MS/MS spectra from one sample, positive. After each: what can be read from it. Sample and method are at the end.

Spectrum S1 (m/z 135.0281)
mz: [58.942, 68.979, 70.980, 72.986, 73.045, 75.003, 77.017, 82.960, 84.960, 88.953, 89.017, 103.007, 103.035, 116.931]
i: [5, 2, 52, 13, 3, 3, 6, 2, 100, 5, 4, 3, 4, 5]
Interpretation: Likely inorganic or metal-containing ion. tR 683 s.

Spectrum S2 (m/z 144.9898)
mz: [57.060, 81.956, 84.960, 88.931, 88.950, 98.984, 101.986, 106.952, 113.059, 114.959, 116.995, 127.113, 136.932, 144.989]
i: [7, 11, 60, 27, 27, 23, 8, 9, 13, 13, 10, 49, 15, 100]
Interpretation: Losses from the precursor: CO to 116.995, CH2O2 to 98.984. tR 688 s.

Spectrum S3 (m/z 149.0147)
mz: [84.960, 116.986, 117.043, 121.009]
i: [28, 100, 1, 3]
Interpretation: Likely inorganic or metal-containing ion. tR 692 s.

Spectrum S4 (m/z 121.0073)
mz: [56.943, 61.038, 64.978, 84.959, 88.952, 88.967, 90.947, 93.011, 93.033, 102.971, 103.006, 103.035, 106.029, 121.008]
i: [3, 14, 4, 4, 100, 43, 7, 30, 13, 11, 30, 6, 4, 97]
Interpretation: Likely inorganic or metal-containing ion. tR 697 s.

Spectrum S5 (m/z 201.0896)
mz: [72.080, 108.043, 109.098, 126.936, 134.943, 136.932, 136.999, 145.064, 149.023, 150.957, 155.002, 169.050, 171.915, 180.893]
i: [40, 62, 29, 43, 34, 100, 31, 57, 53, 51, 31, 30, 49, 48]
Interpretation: Low-mass fragments fit 72.080 C4H10N+. tR 700 s.

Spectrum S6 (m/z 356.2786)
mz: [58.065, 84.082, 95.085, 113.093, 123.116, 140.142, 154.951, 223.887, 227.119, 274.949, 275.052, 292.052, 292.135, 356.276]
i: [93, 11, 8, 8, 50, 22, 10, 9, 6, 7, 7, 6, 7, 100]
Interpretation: Low-mass fragments fit 84.082 C5H10N+, 58.065 C3H8N+. Ranked ion formulas (unconfirmed): C20H38NO4+ (score 0.18, explains 35%). tR 702 s.

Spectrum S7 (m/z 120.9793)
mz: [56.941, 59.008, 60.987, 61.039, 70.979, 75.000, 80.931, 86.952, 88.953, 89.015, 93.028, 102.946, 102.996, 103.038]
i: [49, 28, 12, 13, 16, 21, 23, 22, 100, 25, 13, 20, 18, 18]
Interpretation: Losses from the precursor: CH4O to 88.953. tR 706 s.

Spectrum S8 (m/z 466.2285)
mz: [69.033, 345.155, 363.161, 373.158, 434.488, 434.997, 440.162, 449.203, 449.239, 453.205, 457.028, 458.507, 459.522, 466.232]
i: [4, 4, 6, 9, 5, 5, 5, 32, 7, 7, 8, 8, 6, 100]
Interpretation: Losses from the precursor: NH3 to 449.203. Ranked ion formulas (unconfirmed): C24H36NO6S+ (score 0.14, explains 35%); C20H36NO11+ (score 0.14, explains 30%). tR 712 s.

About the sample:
Acquired on: 6545 Q-TOF LC/MS
Sample metadata: run type: blank
Study: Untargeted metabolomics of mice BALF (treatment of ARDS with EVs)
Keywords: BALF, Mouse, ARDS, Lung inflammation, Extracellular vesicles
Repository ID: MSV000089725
